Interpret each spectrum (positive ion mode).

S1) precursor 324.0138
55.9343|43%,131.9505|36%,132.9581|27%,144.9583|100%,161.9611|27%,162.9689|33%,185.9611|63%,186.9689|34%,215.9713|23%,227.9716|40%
Likely inorganic or metal-containing ion. Confidence 0.80.

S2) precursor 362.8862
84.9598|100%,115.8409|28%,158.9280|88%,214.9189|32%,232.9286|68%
Likely inorganic or metal-containing ion. Confidence 0.65.

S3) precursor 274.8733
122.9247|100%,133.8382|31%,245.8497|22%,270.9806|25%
Likely inorganic or metal-containing ion. Confidence 0.65.

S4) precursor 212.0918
69.0337|35% [C4H5O+],97.0284|32% [C5H5O2+],98.0600|100% [C5H8NO+],194.0814|31% [C10H12NO3+ loss of H2O]
Likely formula C10H13NO4 ([M+H]+, ion C10H14NO4+). Confidence 0.88.

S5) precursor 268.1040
136.0617|100% [C5H6N5+]
Tentatively Adenosine, Nc1ncnc2c1ncn2C1OC(CO)C(O)C1O (C10H13N5O4, [M+H]+). Confidence 0.54.
Chance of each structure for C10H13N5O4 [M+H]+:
- Adenosine, Nc1ncnc2c1ncn2C1OC(CO)C(O)C1O, p=0.54
- other, p=0.46

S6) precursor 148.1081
43.0543|5% [C3H7+],60.0555|21%,65.0081|3%,70.0651|100% [C4H8N+ loss of CH6N2O2],71.0491|38% [C4H7O+ loss of CH7N3O],88.0754|6% [C4H10NO+ loss of CH4N2O],89.9401|4%,112.0869|6% [C5H10N3+ loss of 2 H2O],130.0974|69% [C5H12N3O+ loss of H2O],148.1080|22% [C5H14N3O2+ precursor]
Likely 2-(4,4-dihydroxybutyl)guanidine, NC(N)=NCCCC(O)O (C5H13N3O2, [M+H]+). Class: Organonitrogen compounds. Confidence 0.72.
Chance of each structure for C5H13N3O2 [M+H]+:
- 2-(4,4-dihydroxybutyl)guanidine, NC(N)=NCCCC(O)O, p=0.72
- other, p=0.28

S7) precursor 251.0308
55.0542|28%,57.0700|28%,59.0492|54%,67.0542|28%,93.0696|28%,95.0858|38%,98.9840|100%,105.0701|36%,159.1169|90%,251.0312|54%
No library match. No confident formula. Fragments with one fitting formula: 95.0858 C7H11+, 93.0696 C7H9+, 67.0542 C5H7+, 59.0492 C3H7O+, 57.0700 C4H9+, 55.0542 C4H7+.

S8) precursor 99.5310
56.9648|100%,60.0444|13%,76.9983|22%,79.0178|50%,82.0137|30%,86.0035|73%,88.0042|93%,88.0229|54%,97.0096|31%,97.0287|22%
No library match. No confident formula.

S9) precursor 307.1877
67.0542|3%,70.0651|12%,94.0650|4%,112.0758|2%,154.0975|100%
Possibly a dimer of the ion at 154.0975. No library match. Formula candidates: C14H23N6O2+ (score 0.37, explains 94%). Fragments with one fitting formula: 154.0975 C7H12N3O+, 70.0651 C4H8N+.

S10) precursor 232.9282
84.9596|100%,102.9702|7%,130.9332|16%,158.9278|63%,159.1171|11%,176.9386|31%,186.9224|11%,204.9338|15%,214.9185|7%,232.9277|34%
Likely inorganic or metal-containing ion. Confidence 0.80.

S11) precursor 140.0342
57.9349|12%,71.9389|5%,112.0393|100% [C5H6NO2+ loss of CO],112.9790|6%,116.9721|20%,122.0605|23%,140.0341|67% [C6H6NO3+ precursor]
Likely formula C6H5NO3 ([M+H]+, ion C6H6NO3+). Confidence 0.88.

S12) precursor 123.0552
56.0098|20%,80.0490|19% [C5H6N+ loss of HNCO],96.0441|22% [C5H6NO+ loss of HCN],123.0551|100% [C6H7N2O+ precursor]
Tentatively Nicotinamide, NC(=O)c1cccnc1 (C6H6N2O, [M+H]+). Confidence 0.53.
Chance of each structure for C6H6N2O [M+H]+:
- Nicotinamide, NC(=O)c1cccnc1, p=0.53
- Isonicotinamide, NC(=O)c1ccncc1, p=0.13
- other, p=0.34

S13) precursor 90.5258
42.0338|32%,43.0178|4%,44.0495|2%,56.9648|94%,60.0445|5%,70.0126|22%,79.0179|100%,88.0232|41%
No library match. No confident formula.

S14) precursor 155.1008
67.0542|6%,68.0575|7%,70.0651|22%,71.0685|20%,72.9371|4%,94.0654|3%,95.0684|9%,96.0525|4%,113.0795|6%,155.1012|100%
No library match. No confident formula.

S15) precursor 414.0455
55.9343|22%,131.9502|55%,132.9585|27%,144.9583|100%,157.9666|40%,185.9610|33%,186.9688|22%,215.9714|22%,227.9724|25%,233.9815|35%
Likely inorganic or metal-containing ion. Confidence 0.65.

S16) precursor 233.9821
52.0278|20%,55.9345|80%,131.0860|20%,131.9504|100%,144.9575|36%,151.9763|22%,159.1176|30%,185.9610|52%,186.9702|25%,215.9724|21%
Likely inorganic or metal-containing ion. Confidence 0.80.

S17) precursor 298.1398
70.0650|19% [C4H8N+],139.0592|16% [C4H11O5+],154.0976|100% [C7H12N3O+],298.1397|81% [C13H20N3O5+ precursor]
Tentative composition C13H20N3O5+. Confidence 0.59.

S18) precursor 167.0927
81.0447|100% [C4H5N2+ loss of C3H6N2O],84.9590|22%,121.1462|16%,139.0989|24%,167.0929|67% [C7H11N4O+ precursor]
Likely formula C7H10N4O ([M+H]+, ion C7H11N4O+). Confidence 0.78.
Chance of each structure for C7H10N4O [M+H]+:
- 4-amino-5-formamidomethyl-2-methylpyrimidine, Cc1ncc(CNC=O)c(N)n1, p=0.42
- 3,7-dimethyl-1,6-dihydropurin-2-one, CN1C(=O)NCc2c1ncn2C, p=0.03
- other, p=0.55

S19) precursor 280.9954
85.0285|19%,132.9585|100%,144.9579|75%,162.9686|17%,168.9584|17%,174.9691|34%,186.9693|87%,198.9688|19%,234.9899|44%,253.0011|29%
Likely inorganic or metal-containing ion. Confidence 0.80.

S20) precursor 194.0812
69.0336|84% [C4H5O+],109.0285|45% [C6H5O2+ loss of C4H7NO],110.0603|39% [C6H8NO+ loss of C4H4O2],142.1152|31%,194.0814|100% [C10H12NO3+ precursor]
Likely formula C10H11NO3 ([M+H]+, ion C10H12NO3+). Confidence 0.89.

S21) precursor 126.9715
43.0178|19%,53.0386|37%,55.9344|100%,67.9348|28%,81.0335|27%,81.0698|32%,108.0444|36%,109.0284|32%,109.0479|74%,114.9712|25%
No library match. No confident formula.

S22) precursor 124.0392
67.0989|1%,78.0340|2% [C5H4N+ loss of CH2O2],80.0495|15% [C5H6N+ loss of CO2],81.0527|2%,96.0443|10% [C5H6NO+ loss of CO],105.1294|1%,106.0649|4%,124.0394|100% [C6H6NO2+ precursor]
Likely nicotinic acid, O=C(O)c1cccnc1 (C6H5NO2, [M+H]+). Confidence 0.85.
Chance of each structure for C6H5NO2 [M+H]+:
- nicotinic acid, O=C(O)c1cccnc1, p=0.85
- other, p=0.15

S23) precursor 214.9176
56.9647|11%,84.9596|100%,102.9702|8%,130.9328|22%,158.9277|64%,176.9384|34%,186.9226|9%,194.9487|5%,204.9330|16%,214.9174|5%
Likely inorganic or metal-containing ion. Confidence 0.80.

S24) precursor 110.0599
55.0543|1% [C4H7+ loss of C2HNO],67.0417|1%,82.0651|3% [C5H8N+ loss of CO],87.0040|2%,110.0600|100% [C6H8NO+ precursor]
Likely formula C6H7NO ([M+H]+, ion C6H8NO+). Confidence 0.77.
Chance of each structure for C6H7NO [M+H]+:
- Cn1cccc1C=O, p=0.33
- 5-methyl-2-methylidene-1H-pyrrol-3-one, C=C1NC(C)=CC1=O, p=0.04
- other, p=0.63

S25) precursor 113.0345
67.0430|3%,70.0287|44% [C3H4NO+ loss of HNCO],71.9403|4%,72.9371|40%,90.9476|16%,91.0124|3%,95.0243|6% [C4H3N2O+ loss of H2O],96.0080|24% [C4H2NO2+ loss of NH3],113.0345|100% [C4H5N2O2+ precursor]
Likely Uracil, O=c1cc[nH]c(=O)[nH]1 (C4H4N2O2, [M+H]+). Confidence 0.77.
Chance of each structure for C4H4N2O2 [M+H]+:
- Uracil, O=c1cc[nH]c(=O)[nH]1, p=0.77
- other, p=0.23

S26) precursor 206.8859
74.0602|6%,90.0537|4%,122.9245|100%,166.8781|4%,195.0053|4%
Likely inorganic or metal-containing ion. Confidence 0.65.

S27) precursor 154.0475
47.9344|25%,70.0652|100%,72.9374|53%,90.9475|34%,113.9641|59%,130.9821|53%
Tentative composition C5H9NNaO3+. This ion alone may not settle the call. Much of the strong signal is not assigned to this ion.

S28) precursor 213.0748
53.2853|94%,143.0820|100% [C6H11N2O2+ loss of H3KN2]
Tentatively Arginine, NC(N)=NCCCC(N)C(=O)O (C6H14N4O2, [M+K]+). Class: Carboxylic acids and derivatives. This ion alone may not settle the call. Confidence 0.65.

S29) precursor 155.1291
68.0576|4%,70.0651|100% [C4H8N+ loss of C3H7N3],71.0683|11%,72.9371|6%,90.9476|6%,95.0684|4%,112.0868|24% [C5H10N3+ loss of C2H5N],113.9636|5%,131.9740|4%,155.1296|5% [C7H15N4+ precursor]
Likely formula C7H14N4 ([M+H]+, ion C7H15N4+). Confidence 0.87.

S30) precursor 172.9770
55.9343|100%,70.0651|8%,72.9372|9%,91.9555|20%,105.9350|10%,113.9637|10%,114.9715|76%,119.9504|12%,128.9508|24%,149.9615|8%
Likely inorganic or metal-containing ion. Confidence 0.80.

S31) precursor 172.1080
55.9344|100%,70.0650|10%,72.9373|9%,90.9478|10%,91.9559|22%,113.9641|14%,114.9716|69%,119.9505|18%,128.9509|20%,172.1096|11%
The ion is C7H14N3O2+. This ion alone may not settle the call. Much of the strong signal is not assigned to this ion.

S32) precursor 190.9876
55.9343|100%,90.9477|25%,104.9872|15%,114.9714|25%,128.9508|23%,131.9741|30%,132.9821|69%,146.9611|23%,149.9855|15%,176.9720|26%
Likely inorganic or metal-containing ion. Confidence 0.65.

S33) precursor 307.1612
60.0556|18%,70.0651|81% [C4H8N+],71.0491|35% [C4H7O+],85.0284|6% [C4H5O2+],86.0599|5% [C4H8NO+],97.0284|5% [C5H5O2+],112.0867|9% [C5H10N3+],127.0385|7% [C6H7O3+],130.0975|100% [C5H12N3O+],307.1628|5% [C11H23N4O6+ precursor]
Tentative composition C11H23N4O6+. Confidence 0.68.
Chance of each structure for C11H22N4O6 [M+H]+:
- NC(N)=NCCCC(NC1OC(CO)C(O)C1O)C(=O)O, p=0.11
- other, p=0.89

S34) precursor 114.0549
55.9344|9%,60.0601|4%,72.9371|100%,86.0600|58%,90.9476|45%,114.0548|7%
Likely formula C5H7NO2 ([M+H]+, ion C5H8NO2+). Much of the strong signal is not assigned to this ion.
